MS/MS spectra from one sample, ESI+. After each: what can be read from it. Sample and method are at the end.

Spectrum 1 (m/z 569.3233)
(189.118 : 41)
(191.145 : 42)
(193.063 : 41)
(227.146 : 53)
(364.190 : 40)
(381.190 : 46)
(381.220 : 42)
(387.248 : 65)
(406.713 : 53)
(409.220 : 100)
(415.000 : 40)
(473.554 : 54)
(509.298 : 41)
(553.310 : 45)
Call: Ion formula probably C28H50NaO10+. This ion alone may not settle the call. Some main peaks are unassigned, so the spectrum may be mixed. Retention 302 s.

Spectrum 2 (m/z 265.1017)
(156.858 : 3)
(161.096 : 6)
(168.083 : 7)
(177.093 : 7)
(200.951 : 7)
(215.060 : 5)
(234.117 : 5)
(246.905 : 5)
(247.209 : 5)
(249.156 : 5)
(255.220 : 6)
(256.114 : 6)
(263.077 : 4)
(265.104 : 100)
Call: Ion formula probably C12H18NaO5+. This ion alone may not settle the call. Retention 280 s.

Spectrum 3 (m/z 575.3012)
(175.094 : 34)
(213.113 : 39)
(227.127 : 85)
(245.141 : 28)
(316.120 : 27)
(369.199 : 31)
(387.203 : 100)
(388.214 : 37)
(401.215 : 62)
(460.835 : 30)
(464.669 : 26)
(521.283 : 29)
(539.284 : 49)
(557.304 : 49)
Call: Ion formula probably C28H47O12+. Retention 292 s.
Peak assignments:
- m/z 213.113 C11H17O4+
- m/z 227.127 C12H19O4+
- m/z 245.141 C12H21O5+
- m/z 387.203 C19H31O8+
- m/z 401.215 C20H33O8+
- m/z 539.284 C28H43O10+

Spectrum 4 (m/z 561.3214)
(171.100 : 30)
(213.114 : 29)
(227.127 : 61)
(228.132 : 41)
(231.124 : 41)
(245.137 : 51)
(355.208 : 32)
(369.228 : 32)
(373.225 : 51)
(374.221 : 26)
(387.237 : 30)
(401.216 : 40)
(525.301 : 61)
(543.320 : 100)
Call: Ion formula probably C28H49O11+. This scan alone may not settle the call. Retention 296 s.
Peak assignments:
- m/z 171.100 C9H15O3+
- m/z 213.114 C11H17O4+
- m/z 227.127 C12H19O4+
- m/z 231.124 C11H19O5+
- m/z 245.137 C12H21O5+
- m/z 355.208 C19H31O6+
- m/z 369.228 C20H33O6+
- m/z 373.225 C19H33O7+
- m/z 387.237 C20H35O7+
- m/z 401.216 C20H33O8+
- m/z 525.301 C28H45O9+
- m/z 543.320 C28H47O10+

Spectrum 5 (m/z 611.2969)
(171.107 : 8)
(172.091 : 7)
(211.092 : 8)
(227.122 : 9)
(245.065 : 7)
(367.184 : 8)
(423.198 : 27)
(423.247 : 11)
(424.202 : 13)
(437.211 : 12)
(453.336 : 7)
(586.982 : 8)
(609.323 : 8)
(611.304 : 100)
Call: Ion formula probably C29H48NaO12+. Retention 302 s.
Peak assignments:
- m/z 211.092 C9H16NaO4+
- m/z 437.211 C21H34NaO8+
- m/z 611.304 precursor

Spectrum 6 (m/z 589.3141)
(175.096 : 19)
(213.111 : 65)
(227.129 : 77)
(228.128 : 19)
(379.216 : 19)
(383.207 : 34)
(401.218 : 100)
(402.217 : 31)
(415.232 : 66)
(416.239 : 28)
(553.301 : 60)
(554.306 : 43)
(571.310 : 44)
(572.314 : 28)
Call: Ion formula probably C29H49O12+. Retention 301 s.
Peak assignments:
- m/z 175.096 C8H15O4+
- m/z 213.111 C11H17O4+
- m/z 227.129 C12H19O4+
- m/z 379.216 C21H31O6+
- m/z 383.207 C20H31O7+
- m/z 401.218 C20H33O8+
- m/z 415.232 C21H35O8+
- m/z 553.301 C29H45O10+
- m/z 571.310 C29H47O11+

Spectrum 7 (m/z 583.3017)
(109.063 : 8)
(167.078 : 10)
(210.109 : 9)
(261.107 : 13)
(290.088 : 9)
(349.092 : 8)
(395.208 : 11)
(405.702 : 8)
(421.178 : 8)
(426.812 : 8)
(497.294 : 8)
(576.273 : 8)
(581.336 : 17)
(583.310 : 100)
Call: Ion formula probably C28H48NaO11+. This ion alone may not settle the call. Retention 297 s.

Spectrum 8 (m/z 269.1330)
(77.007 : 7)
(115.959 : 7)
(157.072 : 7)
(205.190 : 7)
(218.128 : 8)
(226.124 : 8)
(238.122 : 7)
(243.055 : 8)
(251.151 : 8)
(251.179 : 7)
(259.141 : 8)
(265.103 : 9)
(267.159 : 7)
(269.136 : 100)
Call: Ion formula probably C12H22NaO5+. This ion alone may not settle the call. Retention 289 s.

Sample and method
Instrument: maXis
Run type: blank
Method: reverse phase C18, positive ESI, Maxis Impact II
Study: Lululemon clothes study
Tags: clothes, beauty
